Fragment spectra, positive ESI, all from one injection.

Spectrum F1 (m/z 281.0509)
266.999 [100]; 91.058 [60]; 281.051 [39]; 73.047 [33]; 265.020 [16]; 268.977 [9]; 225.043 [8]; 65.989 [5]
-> Reads as siloxane background ion. RT 8.0 min.

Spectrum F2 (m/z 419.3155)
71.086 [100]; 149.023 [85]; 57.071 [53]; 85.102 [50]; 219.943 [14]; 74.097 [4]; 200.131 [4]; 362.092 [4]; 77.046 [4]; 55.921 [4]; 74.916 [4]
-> Fragments with one fitting formula: 85.102 C6H13+, 71.086 C5H11+. RT 8.2 min.

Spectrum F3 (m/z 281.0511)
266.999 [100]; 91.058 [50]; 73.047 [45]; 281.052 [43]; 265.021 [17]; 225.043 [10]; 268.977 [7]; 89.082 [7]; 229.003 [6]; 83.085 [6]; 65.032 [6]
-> Reads as siloxane background ion. RT 8.2 min.

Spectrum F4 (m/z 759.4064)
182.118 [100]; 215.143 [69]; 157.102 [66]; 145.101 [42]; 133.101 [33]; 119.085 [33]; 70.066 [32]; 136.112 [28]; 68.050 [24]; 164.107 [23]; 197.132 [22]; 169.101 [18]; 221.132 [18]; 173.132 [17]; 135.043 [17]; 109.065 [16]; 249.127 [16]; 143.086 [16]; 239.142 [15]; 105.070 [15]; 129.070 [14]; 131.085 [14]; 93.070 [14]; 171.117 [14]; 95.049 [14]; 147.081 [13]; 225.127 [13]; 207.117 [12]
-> Fragments with one fitting formula: 173.132 C13H17+, 171.117 C13H15+, 169.101 C13H13+, 164.107 C10H14NO+, 157.102 C12H13+, 145.101 C11H13+, 143.086 C11H11+, 136.112 C9H14N+, 133.101 C10H13+, 129.070 C10H9+, 119.085 C9H11+, 109.065 C7H9O+, 105.070 C8H9+, 95.049 C6H7O+, 93.070 C7H9+, 68.050 C4H6N+. RT 8.2 min.

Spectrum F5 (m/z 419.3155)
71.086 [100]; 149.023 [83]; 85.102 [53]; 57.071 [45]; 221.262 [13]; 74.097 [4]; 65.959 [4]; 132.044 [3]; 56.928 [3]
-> Formula candidates: C26H43O4+ 0.85. The first would be C26H42O4 as [M+H]+. Assuming C26H43O4+: assigned ions: 149.023 C8H5O3+, 85.102 C6H13+, 71.086 C5H11+, 57.071 C4H9+. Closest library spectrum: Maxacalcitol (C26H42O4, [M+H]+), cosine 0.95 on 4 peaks; too weak to name it. RT 8.3 min.

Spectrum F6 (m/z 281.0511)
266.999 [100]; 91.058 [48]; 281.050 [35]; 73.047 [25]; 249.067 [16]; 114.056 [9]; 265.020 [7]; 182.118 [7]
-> Reads as siloxane background ion. RT 8.3 min.

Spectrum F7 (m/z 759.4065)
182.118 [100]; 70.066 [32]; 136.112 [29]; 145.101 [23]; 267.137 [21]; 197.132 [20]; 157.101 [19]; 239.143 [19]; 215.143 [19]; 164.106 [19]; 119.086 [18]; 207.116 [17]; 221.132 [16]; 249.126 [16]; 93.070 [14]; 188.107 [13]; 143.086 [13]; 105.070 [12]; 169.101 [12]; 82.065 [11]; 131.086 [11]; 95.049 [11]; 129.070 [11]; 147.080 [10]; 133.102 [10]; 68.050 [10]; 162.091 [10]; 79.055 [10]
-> Fragments with one fitting formula: 157.101 C12H13+, 147.080 C10H11O+, 145.101 C11H13+, 143.086 C11H11+, 136.112 C9H14N+, 133.102 C10H13+, 131.086 C10H11+, 129.070 C10H9+, 119.086 C9H11+, 105.070 C8H9+, 95.049 C6H7O+, 93.070 C7H9+, 82.065 C5H8N+, 79.055 C6H7+, 70.066 C4H8N+, 68.050 C4H6N+. Often a marker: 70.066 (proline immonium); isomers are possible. RT 8.3 min.

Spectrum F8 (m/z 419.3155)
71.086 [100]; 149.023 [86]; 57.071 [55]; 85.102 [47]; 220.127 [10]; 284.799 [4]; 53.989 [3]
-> Fragments with one fitting formula: 149.023 C8H5O3+, 85.102 C6H13+, 71.086 C5H11+. Often a marker: 149.023 (phthalate); isomers are possible. RT 8.4 min.

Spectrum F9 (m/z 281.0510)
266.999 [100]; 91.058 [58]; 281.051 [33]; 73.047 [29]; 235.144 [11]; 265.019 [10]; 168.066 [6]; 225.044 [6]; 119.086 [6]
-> Reads as siloxane background ion. RT 8.4 min.

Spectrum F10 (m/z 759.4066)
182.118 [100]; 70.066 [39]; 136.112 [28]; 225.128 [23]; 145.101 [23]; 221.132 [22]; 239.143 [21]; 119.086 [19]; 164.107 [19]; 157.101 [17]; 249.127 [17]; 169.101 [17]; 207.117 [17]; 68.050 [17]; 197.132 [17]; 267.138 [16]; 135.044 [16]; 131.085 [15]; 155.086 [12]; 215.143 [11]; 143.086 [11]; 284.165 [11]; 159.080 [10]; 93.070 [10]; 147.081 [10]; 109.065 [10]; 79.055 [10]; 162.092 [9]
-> Fragments with one fitting formula: 169.101 C13H13+, 159.080 C11H11O+, 157.101 C12H13+, 155.086 C12H11+, 145.101 C11H13+, 143.086 C11H11+, 136.112 C9H14N+, 131.085 C10H11+, 119.086 C9H11+, 109.065 C7H9O+, 93.070 C7H9+, 79.055 C6H7+, 70.066 C4H8N+, 68.050 C4H6N+. Often a marker: 70.066 (proline immonium); isomers are possible. Formula candidates: C40H59N2O12+ 0.16. RT 8.4 min.

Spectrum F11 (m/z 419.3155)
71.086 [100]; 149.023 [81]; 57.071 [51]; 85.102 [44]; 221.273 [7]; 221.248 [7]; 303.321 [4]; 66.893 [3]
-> Fragments with one fitting formula: 85.102 C6H13+, 71.086 C5H11+. RT 8.5 min.

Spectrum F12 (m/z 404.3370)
74.097 [100] (C4H12N+); 218.807 [16]; 218.832 [14]; 303.324 [11]; 57.070 [9] (C4H9+); 83.072 [7]; 96.902 [6]; 51.967 [5]
-> Best ion formula, uncertain: C22H46NO5+. RT 8.5 min.
Candidates for C22H42O5 [M+NH4]+, with the chance of each: dodecyl 2-[2-(2-methylpentoxy)-2-oxoethoxy]acetate, CCCCCCCCCCCCOC(=O)COCC(=O)OCC(C)CCC 12% | not listed 88%

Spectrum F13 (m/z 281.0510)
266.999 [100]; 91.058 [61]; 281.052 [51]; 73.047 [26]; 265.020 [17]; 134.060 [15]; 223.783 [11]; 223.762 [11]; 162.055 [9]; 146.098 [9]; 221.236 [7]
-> Reads as siloxane background ion. RT 8.5 min.

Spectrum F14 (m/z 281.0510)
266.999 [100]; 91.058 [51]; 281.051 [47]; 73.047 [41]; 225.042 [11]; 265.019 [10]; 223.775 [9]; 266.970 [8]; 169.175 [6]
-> Reads as siloxane background ion. RT 8.6 min.

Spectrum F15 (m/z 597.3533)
182.118 [100] (C10H16NO2+); 136.112 [28] (C9H14N+); 70.066 [26] (C4H8N+); 119.086 [25] (C9H11+); 164.107 [18] (C10H14NO+); 145.101 [16] (C11H13+); 239.142 [13]; 197.133 [12] (C15H17+); 267.137 [12]; 108.081 [12] (C7H10N+); 105.070 [12] (C8H9+); 169.100 [12]; 131.086 [11] (C10H11+); 143.086 [11] (C11H11+); 94.065 [11] (C6H8N+); 225.127 [11] (C16H17O+); 91.055 [10] (C7H7+); 68.050 [10] (C4H6N+); 165.091 [10] (C10H13O2+); 162.092 [9] (C10H12NO+); 147.081 [9] (C10H11O+); 207.117 [9] (C16H15+); 82.066 [8] (C5H8N+); 93.070 [8] (C7H9+); 157.101 [7] (C12H13+); 140.071 [7] (C7H10NO2+); 146.096 [7] (C10H12N+); 84.045 [7] (C4H6NO+)
-> Best ion formula, uncertain: C34H49N2O7+. RT 8.7 min.

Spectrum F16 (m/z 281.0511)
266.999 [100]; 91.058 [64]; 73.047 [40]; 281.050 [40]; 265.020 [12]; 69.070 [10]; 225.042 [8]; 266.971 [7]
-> Reads as siloxane background ion. RT 8.7 min.

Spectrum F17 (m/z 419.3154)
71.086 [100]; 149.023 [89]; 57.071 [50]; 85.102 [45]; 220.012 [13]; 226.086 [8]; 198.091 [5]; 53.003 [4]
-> Fragments with one fitting formula: 149.023 C8H5O3+, 85.102 C6H13+, 71.086 C5H11+. Often a marker: 149.023 (phthalate); isomers are possible. RT 8.8 min.

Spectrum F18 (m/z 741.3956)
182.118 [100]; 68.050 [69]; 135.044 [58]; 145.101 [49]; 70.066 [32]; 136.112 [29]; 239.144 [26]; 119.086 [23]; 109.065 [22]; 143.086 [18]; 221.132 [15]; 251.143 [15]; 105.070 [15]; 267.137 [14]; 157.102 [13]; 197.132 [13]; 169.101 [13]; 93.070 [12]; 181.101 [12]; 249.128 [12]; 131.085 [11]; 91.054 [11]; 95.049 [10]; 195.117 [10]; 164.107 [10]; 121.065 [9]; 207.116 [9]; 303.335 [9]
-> Fragments with one fitting formula: 164.107 C10H14NO+, 157.102 C12H13+, 145.101 C11H13+, 143.086 C11H11+, 136.112 C9H14N+, 121.065 C8H9O+, 119.086 C9H11+, 109.065 C7H9O+, 105.070 C8H9+, 95.049 C6H7O+, 93.070 C7H9+, 91.054 C7H7+, 70.066 C4H8N+, 68.050 C4H6N+. Often a marker: 70.066 (proline immonium); isomers are possible. RT 8.8 min.

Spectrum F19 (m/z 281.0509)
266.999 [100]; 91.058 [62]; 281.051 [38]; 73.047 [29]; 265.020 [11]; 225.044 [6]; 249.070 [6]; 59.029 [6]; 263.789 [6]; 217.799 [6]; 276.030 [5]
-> Reads as siloxane background ion. RT 8.8 min.

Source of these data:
Sample origin: Bacillus subtilis and Botrytis cinerea
Mass spectrometer: Q Exactive HF
Method: native metabolomics, Q Exactive HF
Treatment: co-culture
Project: 20220712- Native metabolomics
Repository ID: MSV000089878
